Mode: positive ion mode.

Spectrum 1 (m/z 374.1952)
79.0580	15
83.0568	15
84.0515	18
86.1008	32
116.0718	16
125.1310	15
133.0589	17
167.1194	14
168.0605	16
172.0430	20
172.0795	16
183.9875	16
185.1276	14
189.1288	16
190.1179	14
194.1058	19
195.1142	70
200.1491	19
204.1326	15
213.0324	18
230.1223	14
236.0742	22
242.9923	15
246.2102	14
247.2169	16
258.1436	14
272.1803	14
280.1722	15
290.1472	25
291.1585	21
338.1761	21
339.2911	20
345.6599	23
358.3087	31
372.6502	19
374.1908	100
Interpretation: Precursor loses 2 H2O to 338.1761. By mass alone: 167.1194 C9H15N2O+, 116.0718 C5H10NO2+. It comes off at 0.8 min.

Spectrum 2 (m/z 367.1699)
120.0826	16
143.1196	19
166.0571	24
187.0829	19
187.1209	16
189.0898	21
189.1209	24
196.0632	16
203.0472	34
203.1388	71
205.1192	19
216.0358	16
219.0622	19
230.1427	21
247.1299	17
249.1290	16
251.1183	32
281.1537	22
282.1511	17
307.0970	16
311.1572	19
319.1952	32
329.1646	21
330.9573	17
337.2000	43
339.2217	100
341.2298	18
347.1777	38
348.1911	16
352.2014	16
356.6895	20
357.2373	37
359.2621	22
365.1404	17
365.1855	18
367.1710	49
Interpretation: Precursor loses C6H10O5 to 205.1192. It comes off at 1.2 min.

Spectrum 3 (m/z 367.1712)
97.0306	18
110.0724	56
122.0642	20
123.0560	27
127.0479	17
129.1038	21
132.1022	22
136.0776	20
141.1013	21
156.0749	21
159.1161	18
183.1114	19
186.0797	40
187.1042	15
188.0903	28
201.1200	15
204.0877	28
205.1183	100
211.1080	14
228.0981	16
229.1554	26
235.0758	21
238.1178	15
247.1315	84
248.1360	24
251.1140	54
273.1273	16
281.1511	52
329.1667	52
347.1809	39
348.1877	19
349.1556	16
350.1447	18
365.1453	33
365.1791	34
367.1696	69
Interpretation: Precursor loses NH3 to 350.1447, C6H10O5 to 205.1183. By mass alone: 123.0560 C6H7N2O+. Ranked ion formulas (unconfirmed): C15H23N6O5+ 0.10. It comes off at 1.6 min.

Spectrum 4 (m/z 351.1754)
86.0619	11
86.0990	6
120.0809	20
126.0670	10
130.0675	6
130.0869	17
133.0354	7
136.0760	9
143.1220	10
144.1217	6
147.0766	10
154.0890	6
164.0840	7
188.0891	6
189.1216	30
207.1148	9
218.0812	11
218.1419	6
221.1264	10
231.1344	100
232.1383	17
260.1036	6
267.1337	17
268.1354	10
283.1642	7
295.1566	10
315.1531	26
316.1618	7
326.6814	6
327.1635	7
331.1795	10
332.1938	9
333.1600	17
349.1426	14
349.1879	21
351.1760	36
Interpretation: Ion formula probably C14H27N2O8+. This spectrum alone may not be enough to confirm it. It comes off at 1.8 min.
Peak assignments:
  120.0809: C8H10N+
  130.0869: C6H12NO2+
  136.0760: C8H10NO+
  147.0766: C5H11N2O3+
  218.0812: C12H12NO3+ (loss of C2H15NO5)
  231.1344: C10H19N2O4+ (loss of C4H8O4)
  267.1337: C13H19N2O4+ (loss of CH8O4)
  351.1760: C14H27N2O8+ (precursor)

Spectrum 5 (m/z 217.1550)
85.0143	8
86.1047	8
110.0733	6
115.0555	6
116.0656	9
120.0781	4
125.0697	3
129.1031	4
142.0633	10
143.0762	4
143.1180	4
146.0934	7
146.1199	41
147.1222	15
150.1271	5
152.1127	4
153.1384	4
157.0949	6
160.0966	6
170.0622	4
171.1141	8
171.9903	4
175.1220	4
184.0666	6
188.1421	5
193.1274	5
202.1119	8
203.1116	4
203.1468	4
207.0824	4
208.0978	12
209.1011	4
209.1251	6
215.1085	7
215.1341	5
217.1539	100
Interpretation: Precursor loses C2H6O to 171.1141, CH2O2 + H2O to 153.1384. By mass alone: 153.1384 C9H17N2+, 129.1031 C6H13N2O+. It comes off at 2.3 min.

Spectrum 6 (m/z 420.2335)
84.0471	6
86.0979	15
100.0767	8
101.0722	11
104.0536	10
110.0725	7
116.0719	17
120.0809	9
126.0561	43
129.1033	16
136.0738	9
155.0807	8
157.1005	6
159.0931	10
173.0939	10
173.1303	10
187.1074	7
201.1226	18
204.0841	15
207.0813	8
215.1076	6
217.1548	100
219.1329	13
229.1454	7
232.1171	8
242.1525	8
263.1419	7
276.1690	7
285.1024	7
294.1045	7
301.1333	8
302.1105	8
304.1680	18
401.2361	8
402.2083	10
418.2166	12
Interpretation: Precursor loses C8H13NO5 to 217.1548. By mass alone: 129.1033 C6H13N2O+, 126.0561 C6H8NO2+, 120.0809 C8H10N+, 116.0719 C5H10NO2+, 100.0767 C5H10NO+. It comes off at 2.8 min.

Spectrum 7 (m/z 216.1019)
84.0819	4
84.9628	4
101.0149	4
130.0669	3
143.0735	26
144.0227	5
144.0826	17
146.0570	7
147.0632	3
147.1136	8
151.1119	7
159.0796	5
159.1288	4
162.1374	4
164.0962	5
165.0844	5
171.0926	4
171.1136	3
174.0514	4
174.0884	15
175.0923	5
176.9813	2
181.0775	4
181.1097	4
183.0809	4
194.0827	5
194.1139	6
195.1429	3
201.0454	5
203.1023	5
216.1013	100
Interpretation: Likely formula C13H13NO2 ([M+H]+, ion C13H14NO2+). It comes off at 3.0 min.

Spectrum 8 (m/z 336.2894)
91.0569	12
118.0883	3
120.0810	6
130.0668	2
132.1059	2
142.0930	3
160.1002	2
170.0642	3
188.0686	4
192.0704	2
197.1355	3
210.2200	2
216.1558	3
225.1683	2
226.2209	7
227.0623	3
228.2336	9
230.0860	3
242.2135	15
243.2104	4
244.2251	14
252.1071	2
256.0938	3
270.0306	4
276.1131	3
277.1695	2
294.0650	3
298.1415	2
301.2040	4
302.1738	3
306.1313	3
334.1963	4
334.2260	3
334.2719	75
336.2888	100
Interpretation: Ion formula probably C21H38NO2+. It comes off at 3.5 min.

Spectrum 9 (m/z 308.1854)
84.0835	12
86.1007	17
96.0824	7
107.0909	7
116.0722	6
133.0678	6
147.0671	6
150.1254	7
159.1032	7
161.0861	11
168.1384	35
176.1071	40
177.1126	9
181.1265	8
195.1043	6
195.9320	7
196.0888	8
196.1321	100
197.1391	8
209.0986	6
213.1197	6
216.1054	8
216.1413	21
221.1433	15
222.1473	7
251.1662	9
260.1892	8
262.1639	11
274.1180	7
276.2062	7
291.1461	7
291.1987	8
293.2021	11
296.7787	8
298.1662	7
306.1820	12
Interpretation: Ion formula probably C17H26NO4+. It comes off at 3.8 min.

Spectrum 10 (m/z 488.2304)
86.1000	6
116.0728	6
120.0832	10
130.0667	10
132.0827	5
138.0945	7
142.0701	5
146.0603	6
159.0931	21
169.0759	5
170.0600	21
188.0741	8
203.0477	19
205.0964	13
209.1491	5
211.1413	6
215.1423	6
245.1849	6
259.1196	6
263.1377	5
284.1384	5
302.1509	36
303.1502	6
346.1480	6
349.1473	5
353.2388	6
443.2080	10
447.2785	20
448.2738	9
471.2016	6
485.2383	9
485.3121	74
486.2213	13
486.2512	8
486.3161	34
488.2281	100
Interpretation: Ion formula probably C27H30N5O4+. It comes off at 3.9 min.

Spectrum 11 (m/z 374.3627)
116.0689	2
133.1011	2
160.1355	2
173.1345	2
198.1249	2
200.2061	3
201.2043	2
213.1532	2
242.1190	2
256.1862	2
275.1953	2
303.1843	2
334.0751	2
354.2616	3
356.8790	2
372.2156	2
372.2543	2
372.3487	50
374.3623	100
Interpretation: Ion formula probably C22H48NO3+. It comes off at 4.0 min.

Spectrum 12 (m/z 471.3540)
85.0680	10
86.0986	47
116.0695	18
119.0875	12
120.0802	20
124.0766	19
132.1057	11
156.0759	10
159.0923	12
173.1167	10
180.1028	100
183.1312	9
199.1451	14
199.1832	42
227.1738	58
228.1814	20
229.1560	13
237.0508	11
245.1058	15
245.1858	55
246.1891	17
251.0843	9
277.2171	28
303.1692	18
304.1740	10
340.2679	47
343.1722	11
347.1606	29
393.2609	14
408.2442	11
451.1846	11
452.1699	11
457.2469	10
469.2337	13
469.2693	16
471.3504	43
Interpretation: Ion formula probably C24H47N4O5+. It comes off at 4.1 min.

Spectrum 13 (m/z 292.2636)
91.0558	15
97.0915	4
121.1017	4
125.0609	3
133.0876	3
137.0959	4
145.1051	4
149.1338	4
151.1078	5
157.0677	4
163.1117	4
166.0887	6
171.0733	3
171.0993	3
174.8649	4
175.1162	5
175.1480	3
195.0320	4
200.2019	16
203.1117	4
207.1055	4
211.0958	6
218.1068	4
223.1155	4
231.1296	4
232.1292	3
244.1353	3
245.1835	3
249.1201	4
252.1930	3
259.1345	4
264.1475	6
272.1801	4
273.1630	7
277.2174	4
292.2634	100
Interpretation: Composition C19H34NO+; not identified further. It comes off at 4.2 min.

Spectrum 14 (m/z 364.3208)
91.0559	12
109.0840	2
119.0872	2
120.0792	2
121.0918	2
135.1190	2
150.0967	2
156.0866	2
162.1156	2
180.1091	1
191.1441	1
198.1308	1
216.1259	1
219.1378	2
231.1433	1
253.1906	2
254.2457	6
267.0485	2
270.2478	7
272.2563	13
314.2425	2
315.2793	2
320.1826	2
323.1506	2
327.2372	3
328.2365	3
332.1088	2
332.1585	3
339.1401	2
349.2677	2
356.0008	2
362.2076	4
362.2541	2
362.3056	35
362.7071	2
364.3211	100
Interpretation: Ion formula probably C23H42NO2+. It comes off at 4.3 min.

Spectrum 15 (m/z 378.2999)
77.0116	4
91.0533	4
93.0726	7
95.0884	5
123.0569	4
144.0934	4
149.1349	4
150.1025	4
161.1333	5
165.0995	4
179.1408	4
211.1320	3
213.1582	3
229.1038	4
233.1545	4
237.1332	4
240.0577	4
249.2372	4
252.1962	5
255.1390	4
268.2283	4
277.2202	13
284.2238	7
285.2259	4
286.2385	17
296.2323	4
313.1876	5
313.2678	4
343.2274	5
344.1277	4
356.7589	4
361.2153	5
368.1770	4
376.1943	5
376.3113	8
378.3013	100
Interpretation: Composition C23H40NO3+; not identified further. It comes off at 4.3 min.

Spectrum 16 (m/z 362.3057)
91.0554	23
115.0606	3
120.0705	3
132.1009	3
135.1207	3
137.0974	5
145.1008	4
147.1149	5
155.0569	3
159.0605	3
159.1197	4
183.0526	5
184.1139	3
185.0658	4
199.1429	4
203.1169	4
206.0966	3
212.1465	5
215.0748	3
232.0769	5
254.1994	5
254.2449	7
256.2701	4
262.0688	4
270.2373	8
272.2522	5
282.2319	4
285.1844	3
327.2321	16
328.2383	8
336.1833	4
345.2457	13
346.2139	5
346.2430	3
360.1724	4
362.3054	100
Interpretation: Composition C23H40NO2+; not identified further. It comes off at 4.4 min.

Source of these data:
Sample origin: Mus musculus
Mass spectrometer: maXis
Preparation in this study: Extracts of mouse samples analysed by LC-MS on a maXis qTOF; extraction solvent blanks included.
Sample: model: STAM; genotype: wild type
Data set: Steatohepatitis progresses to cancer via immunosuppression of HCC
